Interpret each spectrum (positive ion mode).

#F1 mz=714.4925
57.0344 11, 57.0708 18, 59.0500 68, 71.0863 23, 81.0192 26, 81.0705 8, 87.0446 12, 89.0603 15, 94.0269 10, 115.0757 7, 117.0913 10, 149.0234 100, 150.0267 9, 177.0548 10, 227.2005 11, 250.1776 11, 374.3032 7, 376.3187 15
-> Fragments with one fitting formula: 117.0913 C6H13O2+, 115.0757 C6H11O2+, 89.0603 C4H9O2+, 87.0446 C4H7O2+, 81.0705 C6H9+, 71.0863 C5H11+, 59.0500 C3H7O+. Eluted at 30.8 min.

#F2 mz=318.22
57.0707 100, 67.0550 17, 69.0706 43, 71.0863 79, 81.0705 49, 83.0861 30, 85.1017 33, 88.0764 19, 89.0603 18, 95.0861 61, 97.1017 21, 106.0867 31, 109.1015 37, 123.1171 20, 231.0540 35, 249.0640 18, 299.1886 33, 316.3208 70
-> Fragments with one fitting formula: 123.1171 C9H15+, 109.1015 C8H13+, 106.0867 C4H12NO2+, 97.1017 C7H13+, 95.0861 C7H11+, 89.0603 C4H9O2+, 88.0764 C4H10NO+, 85.1017 C6H13+, 83.0861 C6H11+, 81.0705 C6H9+, 71.0863 C5H11+, 69.0706 C5H9+, 67.0550 C5H7+. Eluted at 30.8 min.

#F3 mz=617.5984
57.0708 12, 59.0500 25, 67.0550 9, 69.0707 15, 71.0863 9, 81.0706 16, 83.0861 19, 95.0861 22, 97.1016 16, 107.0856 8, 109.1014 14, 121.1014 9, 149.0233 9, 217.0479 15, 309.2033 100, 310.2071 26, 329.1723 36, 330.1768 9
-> Fragments with one fitting formula: 121.1014 C9H13+, 109.1014 C8H13+, 107.0856 C8H11+, 97.1016 C7H13+, 95.0861 C7H11+, 83.0861 C6H11+, 81.0706 C6H9+, 71.0863 C5H11+, 69.0707 C5H9+, 67.0550 C5H7+, 59.0500 C3H7O+. Eluted at 30.8 min.

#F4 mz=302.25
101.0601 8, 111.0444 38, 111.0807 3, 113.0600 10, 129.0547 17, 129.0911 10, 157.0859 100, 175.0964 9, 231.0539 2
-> Fragments with one fitting formula: 101.0601 C5H9O2+. Eluted at 30.8 min.

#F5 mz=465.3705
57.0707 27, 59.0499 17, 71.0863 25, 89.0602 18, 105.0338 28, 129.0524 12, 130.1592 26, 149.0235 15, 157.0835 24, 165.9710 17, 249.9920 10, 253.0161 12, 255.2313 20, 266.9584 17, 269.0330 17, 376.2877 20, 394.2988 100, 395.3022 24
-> Fragments with one fitting formula: 130.1592 C8H20N+, 89.0602 C4H9O2+, 71.0863 C5H11+, 59.0499 C3H7O+, 57.0707 C4H9+. Eluted at 30.8 min.

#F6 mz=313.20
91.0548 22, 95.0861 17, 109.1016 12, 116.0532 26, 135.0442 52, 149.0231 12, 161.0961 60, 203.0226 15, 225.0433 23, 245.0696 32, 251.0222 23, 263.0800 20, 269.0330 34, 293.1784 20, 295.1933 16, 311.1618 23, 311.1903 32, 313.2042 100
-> Fragments with one fitting formula: 109.1016 C8H13+, 95.0861 C7H11+, 91.0548 C7H7+. Eluted at 30.8 min.

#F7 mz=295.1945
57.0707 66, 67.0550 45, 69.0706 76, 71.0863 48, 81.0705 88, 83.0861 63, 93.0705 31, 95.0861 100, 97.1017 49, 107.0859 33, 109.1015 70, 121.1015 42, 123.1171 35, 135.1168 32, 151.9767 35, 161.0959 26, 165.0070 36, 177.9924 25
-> Fragments with one fitting formula: 135.1168 C10H15+, 123.1171 C9H15+, 121.1015 C9H13+, 109.1015 C8H13+, 107.0859 C8H11+, 97.1017 C7H13+, 95.0861 C7H11+, 93.0705 C7H9+, 83.0861 C6H11+, 81.0705 C6H9+, 71.0863 C5H11+, 69.0706 C5H9+, 67.0550 C5H7+, 57.0707 C4H9+. Eluted at 30.8 min.

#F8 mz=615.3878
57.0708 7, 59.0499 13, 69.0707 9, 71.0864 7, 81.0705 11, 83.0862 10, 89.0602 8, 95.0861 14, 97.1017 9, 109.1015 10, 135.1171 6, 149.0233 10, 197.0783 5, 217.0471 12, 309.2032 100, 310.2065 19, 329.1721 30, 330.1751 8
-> Fragments with one fitting formula: 135.1171 C10H15+, 109.1015 C8H13+, 97.1017 C7H13+, 95.0861 C7H11+, 89.0602 C4H9O2+, 83.0862 C6H11+, 81.0705 C6H9+, 71.0864 C5H11+, 69.0707 C5H9+, 59.0499 C3H7O+. Eluted at 30.8 min.

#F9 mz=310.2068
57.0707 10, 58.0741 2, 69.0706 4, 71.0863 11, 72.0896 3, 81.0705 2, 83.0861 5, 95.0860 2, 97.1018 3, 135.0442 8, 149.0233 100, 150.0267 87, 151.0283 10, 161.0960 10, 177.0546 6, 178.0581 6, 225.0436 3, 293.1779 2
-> Fragments with one fitting formula: 71.0863 C5H11+, 57.0707 C4H9+. Eluted at 30.8 min.

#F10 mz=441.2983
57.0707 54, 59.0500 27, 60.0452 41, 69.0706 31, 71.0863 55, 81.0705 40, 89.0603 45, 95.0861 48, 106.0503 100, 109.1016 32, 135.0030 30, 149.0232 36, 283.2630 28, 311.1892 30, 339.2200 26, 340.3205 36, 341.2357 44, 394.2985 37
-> Fragments with one fitting formula: 109.1016 C8H13+, 106.0503 C3H8NO3+, 95.0861 C7H11+, 89.0603 C4H9O2+, 81.0705 C6H9+, 71.0863 C5H11+, 69.0706 C5H9+, 60.0452 C2H6NO+, 59.0500 C3H7O+, 57.0707 C4H9+. Eluted at 30.8 min.

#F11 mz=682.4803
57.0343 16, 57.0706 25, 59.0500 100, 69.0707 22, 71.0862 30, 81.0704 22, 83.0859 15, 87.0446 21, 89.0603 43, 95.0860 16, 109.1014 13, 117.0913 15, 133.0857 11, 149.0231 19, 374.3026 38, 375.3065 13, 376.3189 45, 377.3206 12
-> Fragments with one fitting formula: 117.0913 C6H13O2+, 109.1014 C8H13+, 95.0860 C7H11+, 89.0603 C4H9O2+, 87.0446 C4H7O2+, 83.0859 C6H11+, 81.0704 C6H9+, 71.0862 C5H11+, 69.0707 C5H9+, 59.0500 C3H7O+, 57.0706 C4H9+, 57.0343 C3H5O+. Eluted at 30.8 min.

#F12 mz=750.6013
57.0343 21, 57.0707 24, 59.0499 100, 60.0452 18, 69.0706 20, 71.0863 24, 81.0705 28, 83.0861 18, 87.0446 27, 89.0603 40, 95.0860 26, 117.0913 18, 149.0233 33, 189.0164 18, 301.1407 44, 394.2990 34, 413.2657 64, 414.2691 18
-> Fragments with one fitting formula: 117.0913 C6H13O2+, 95.0860 C7H11+, 89.0603 C4H9O2+, 87.0446 C4H7O2+, 83.0861 C6H11+, 81.0705 C6H9+, 71.0863 C5H11+, 69.0706 C5H9+, 60.0452 C2H6NO+, 59.0499 C3H7O+, 57.0707 C4H9+, 57.0343 C3H5O+. Eluted at 30.8 min.

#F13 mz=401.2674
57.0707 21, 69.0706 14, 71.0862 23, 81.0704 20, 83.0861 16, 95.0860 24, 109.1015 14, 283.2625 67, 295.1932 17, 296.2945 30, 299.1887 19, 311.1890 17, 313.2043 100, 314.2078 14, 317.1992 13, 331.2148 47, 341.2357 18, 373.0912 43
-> Fragments with one fitting formula: 109.1015 C8H13+, 95.0860 C7H11+, 83.0861 C6H11+, 81.0704 C6H9+, 71.0862 C5H11+, 69.0706 C5H9+, 57.0707 C4H9+. Eluted at 30.8 min.

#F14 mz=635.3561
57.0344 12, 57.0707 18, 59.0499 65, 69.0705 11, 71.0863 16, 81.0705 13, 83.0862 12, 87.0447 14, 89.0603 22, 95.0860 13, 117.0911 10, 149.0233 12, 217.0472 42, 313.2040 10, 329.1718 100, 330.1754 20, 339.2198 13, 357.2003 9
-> Fragments with one fitting formula: 117.0911 C6H13O2+, 95.0860 C7H11+, 89.0603 C4H9O2+, 87.0447 C4H7O2+, 83.0862 C6H11+, 81.0705 C6H9+, 71.0863 C5H11+, 69.0705 C5H9+, 59.0499 C3H7O+, 57.0707 C4H9+. Eluted at 30.9 min.

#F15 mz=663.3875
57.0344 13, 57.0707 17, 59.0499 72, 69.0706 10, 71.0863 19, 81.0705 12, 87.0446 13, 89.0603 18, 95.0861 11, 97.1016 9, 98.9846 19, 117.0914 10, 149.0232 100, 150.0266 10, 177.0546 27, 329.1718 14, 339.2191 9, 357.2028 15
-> Fragments with one fitting formula: 117.0914 C6H13O2+, 97.1016 C7H13+, 95.0861 C7H11+, 89.0603 C4H9O2+, 87.0446 C4H7O2+, 81.0705 C6H9+, 71.0863 C5H11+, 69.0706 C5H9+, 59.0499 C3H7O+, 57.0707 C4H9+. Eluted at 30.9 min.

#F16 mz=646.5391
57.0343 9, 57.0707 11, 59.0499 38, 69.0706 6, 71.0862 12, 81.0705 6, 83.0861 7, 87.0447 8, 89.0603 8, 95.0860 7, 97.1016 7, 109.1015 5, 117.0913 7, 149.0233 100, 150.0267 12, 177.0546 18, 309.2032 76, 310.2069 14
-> Fragments with one fitting formula: 117.0913 C6H13O2+, 97.1016 C7H13+, 95.0860 C7H11+, 89.0603 C4H9O2+, 87.0447 C4H7O2+, 83.0861 C6H11+, 81.0705 C6H9+, 71.0862 C5H11+, 69.0706 C5H9+, 59.0499 C3H7O+, 57.0707 C4H9+, 57.0343 C3H5O+. Eluted at 30.9 min.

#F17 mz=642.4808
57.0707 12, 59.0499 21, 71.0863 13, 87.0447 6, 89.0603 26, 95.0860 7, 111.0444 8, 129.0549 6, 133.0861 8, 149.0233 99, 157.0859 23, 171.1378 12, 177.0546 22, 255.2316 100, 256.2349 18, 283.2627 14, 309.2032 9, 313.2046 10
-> Fragments with one fitting formula: 133.0861 C6H13O3+, 129.0549 C6H9O3+, 111.0444 C6H7O2+, 95.0860 C7H11+, 89.0603 C4H9O2+, 87.0447 C4H7O2+, 71.0863 C5H11+, 59.0499 C3H7O+, 57.0707 C4H9+. Eluted at 30.9 min.

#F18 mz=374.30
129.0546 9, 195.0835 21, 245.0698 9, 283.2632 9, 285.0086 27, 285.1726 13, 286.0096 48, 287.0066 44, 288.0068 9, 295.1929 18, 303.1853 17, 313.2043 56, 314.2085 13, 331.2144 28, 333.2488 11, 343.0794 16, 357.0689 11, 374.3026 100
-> No annotation. Eluted at 30.9 min.

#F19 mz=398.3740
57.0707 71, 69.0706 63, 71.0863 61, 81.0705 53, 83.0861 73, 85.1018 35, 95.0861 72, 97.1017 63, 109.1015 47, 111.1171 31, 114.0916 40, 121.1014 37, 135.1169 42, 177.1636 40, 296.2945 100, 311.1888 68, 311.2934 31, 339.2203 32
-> Fragments with one fitting formula: 135.1169 C10H15+, 121.1014 C9H13+, 114.0916 C6H12NO+, 111.1171 C8H15+, 109.1015 C8H13+, 97.1017 C7H13+, 95.0861 C7H11+, 85.1018 C6H13+, 83.0861 C6H11+, 81.0705 C6H9+, 71.0863 C5H11+, 69.0706 C5H9+, 57.0707 C4H9+. Eluted at 30.9 min.

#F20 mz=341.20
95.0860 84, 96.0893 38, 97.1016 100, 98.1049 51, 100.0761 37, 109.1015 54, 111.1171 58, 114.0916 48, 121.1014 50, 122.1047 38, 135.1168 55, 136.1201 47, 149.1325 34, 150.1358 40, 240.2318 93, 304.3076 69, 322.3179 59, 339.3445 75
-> Fragments with one fitting formula: 149.1325 C11H17+, 135.1168 C10H15+, 121.1014 C9H13+, 114.0916 C6H12NO+, 111.1171 C8H15+, 109.1015 C8H13+, 100.0761 C5H10NO+, 97.1016 C7H13+, 95.0860 C7H11+. Eluted at 30.9 min.

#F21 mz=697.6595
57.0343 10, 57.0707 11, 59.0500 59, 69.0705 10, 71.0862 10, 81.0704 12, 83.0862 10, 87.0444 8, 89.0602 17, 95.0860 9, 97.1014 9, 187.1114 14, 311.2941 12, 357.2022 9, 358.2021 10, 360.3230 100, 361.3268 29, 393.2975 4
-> Fragments with one fitting formula: 97.1014 C7H13+, 95.0860 C7H11+, 89.0602 C4H9O2+, 87.0444 C4H7O2+, 83.0862 C6H11+, 81.0704 C6H9+, 71.0862 C5H11+, 69.0705 C5H9+, 59.0500 C3H7O+, 57.0707 C4H9+, 57.0343 C3H5O+. Eluted at 31.0 min.

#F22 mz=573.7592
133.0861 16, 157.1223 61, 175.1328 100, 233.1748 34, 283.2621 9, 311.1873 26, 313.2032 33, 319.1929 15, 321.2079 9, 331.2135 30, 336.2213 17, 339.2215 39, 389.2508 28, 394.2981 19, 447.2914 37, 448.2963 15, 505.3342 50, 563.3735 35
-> Fragments with one fitting formula: 133.0861 C6H13O3+. Eluted at 31.0 min.

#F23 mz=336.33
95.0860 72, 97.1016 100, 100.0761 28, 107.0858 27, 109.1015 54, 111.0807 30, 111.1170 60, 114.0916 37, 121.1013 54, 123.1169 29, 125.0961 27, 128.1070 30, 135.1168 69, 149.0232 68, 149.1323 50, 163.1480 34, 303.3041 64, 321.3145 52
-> Fragments with one fitting formula: 135.1168 C10H15+, 123.1169 C9H15+, 121.1013 C9H13+, 114.0916 C6H12NO+, 111.1170 C8H15+, 111.0807 C7H11O+, 109.1015 C8H13+, 107.0858 C8H11+, 100.0761 C5H10NO+, 97.1016 C7H13+, 95.0860 C7H11+. Eluted at 31.0 min.

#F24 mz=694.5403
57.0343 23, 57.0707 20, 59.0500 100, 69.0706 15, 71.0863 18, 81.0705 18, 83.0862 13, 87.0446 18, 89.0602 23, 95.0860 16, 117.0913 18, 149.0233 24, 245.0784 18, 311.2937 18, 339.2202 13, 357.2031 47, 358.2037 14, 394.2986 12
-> Fragments with one fitting formula: 117.0913 C6H13O2+, 95.0860 C7H11+, 89.0602 C4H9O2+, 87.0446 C4H7O2+, 83.0862 C6H11+, 81.0705 C6H9+, 71.0863 C5H11+, 69.0706 C5H9+, 59.0500 C3H7O+, 57.0707 C4H9+, 57.0343 C3H5O+. Eluted at 31.0 min.

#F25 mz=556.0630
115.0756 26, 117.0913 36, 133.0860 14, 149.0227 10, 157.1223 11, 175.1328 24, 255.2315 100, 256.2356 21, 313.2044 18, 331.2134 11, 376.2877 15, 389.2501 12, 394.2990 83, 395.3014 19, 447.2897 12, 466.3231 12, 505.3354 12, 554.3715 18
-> Fragments with one fitting formula: 117.0913 C6H13O2+, 115.0756 C6H11O2+. Eluted at 31.0 min.

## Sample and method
Species: Theonella swinhoei
Mass spectrometer: Q Exactive
Preparation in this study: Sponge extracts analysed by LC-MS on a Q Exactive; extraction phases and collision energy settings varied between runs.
Data set: Theonella swinhoei (white chemotype)
